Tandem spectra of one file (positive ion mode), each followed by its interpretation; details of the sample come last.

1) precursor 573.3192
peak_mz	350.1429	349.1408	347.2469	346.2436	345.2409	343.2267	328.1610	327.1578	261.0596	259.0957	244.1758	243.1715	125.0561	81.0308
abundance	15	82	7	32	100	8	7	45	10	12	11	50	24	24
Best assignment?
Tentative composition C34H46NaO6+. Retention 39 s.
Annotated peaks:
- 81.0308 = C3H6NaO+
- 125.0561 = C5H10NaO2+
- 243.1715 = C15H24NaO+
- 259.0957 = C15H15O4+
- 327.1578 = C20H23O4+
- 343.2267 = C22H31O3+

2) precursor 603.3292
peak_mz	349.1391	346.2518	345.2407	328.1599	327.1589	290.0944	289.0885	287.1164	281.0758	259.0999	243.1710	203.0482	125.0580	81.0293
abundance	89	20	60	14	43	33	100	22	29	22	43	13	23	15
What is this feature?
No formula scored well. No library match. Retention 39 s.

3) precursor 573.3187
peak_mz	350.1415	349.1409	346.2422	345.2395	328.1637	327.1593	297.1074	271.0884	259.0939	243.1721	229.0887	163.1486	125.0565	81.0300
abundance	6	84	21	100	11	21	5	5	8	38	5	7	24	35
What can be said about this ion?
Tentative composition C34H46NaO6+. Retention 40 s.
Annotated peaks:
- 81.0300 = C3H6NaO+
- 125.0565 = C5H10NaO2+
- 259.0939 = C13H16NaO4+
- 297.1074 = C16H18NaO4+
- 327.1593 = C20H23O4+
- 328.1637 = C18H25NaO4+•

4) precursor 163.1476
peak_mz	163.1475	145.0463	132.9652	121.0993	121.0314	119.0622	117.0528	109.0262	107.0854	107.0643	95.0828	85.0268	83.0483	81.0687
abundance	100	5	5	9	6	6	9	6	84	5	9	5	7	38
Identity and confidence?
Ion formula C12H19+; adduct and structure open. This scan alone may not settle the call. Retention 40 s.
Annotated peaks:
- 81.0687 = C6H9+ (loss of C6H10)
- 107.0854 = C8H11+ (loss of C4H8)
- 163.1475 = precursor

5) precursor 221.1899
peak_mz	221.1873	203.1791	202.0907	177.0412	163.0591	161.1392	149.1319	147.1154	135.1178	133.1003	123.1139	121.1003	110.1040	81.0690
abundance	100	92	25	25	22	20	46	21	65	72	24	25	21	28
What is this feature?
Losses from the precursor: H2O to 203.1791. By mass alone: 149.1319 C11H17+, 147.1154 C11H15+, 133.1003 C10H13+, 121.1003 C9H13+, 81.0690 C6H9+. No formula scored well. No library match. Retention 41 s.

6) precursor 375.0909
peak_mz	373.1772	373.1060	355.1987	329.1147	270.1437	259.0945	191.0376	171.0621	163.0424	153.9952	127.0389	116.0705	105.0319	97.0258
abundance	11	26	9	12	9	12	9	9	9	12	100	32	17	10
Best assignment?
Tentative composition C15H19O11+. This scan alone may not settle the call. Much of the strong signal is not assigned to this ion. Retention 41 s.

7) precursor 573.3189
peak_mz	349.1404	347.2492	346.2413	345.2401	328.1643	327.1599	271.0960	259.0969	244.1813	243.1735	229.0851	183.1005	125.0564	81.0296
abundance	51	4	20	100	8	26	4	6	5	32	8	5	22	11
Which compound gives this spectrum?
Tentative composition C34H46NaO6+. Retention 42 s.
Annotated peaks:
- 125.0564 = C5H10NaO2+
- 183.1005 = C10H15O3+
- 229.0851 = C14H13O3+
- 243.1735 = C17H23O+
- 259.0969 = C15H15O4+
- 271.0960 = C16H15O4+
- 327.1599 = C20H23O4+

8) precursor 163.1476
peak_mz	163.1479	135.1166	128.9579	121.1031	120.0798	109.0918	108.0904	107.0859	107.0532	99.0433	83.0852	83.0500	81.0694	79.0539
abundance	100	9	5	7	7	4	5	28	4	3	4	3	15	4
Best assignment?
Losses from the precursor: C2H4 to 135.1166, C4H8 to 107.0859. By mass alone: 135.1166 C10H15+, 107.0859 C8H11+, 83.0852 C6H11+, 81.0694 C6H9+, 79.0539 C6H7+. Tentative formulas, best first: C12H19+ (score 0.47, explains 39%). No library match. Retention 42 s.

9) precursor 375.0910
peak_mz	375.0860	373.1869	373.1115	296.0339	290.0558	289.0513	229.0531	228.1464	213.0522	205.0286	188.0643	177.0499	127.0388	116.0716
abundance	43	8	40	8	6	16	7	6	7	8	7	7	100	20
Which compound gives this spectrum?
Tentative composition C15H19O11+. This scan alone may not settle the call. Retention 43 s.
Annotated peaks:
- 127.0388 = C6H7O3+

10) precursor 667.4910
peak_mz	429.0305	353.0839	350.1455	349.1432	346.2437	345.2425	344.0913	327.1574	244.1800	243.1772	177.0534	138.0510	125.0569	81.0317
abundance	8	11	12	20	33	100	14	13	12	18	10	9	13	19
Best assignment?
Tentative composition C40H68NaO6+. This scan alone may not settle the call. Retention 43 s.
Annotated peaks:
- 81.0317 = C3H6NaO+
- 125.0569 = C5H10NaO2+
- 177.0534 = C10H9O3+
- 345.2425 = C22H33O3+

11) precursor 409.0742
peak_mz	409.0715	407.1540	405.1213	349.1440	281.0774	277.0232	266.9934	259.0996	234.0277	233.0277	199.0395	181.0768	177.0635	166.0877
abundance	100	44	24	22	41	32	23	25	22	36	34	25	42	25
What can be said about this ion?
Tentative composition C16H18NaO11+. This scan alone may not settle the call. Much of the strong signal is not assigned to this ion. Retention 43 s.

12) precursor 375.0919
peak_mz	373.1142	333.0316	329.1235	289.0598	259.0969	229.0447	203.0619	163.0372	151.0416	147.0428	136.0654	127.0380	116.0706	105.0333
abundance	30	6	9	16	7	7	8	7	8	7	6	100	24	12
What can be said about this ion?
Tentative composition C15H19O11+. This scan alone may not settle the call. Retention 44 s.
Annotated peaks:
- 105.0333 = C7H5O+
- 127.0380 = C6H7O3+
- 147.0428 = C9H7O2+

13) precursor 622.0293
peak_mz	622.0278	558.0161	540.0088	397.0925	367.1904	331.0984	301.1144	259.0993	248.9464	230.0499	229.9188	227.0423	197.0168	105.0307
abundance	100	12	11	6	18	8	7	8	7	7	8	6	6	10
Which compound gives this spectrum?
No formula scored well. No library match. Retention 44 s.

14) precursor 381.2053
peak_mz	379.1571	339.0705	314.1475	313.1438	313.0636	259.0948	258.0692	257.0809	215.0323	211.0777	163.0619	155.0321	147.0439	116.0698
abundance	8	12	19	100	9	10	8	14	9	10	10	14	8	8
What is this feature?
Tentative composition C24H29O4+. Retention 45 s.
Annotated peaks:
- 147.0439 = C9H7O2+
- 215.0323 = C12H7O4+ (loss of C12H22)
- 257.0809 = C15H13O4+ (loss of C9H16)
- 259.0948 = C15H15O4+ (loss of C9H14)
- 313.1438 = C19H21O4+ (loss of C5H8)

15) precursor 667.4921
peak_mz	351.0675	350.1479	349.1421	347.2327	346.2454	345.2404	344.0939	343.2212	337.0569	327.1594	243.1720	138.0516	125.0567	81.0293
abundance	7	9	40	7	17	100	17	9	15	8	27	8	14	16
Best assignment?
Tentative composition C40H68NaO6+. This scan alone may not settle the call. Retention 45 s.
Annotated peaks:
- 125.0567 = C5H10NaO2+
- 327.1594 = C20H23O4+
- 343.2212 = C20H32NaO3+
- 347.2327 = C23H32NaO+

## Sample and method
Sample origin: Citrus sinensis
Acquired on: maXis 4G
Preparation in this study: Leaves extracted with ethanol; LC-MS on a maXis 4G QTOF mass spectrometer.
Extract: ethanol
Material: leaf
Method: maXis 4G LC-MS
Data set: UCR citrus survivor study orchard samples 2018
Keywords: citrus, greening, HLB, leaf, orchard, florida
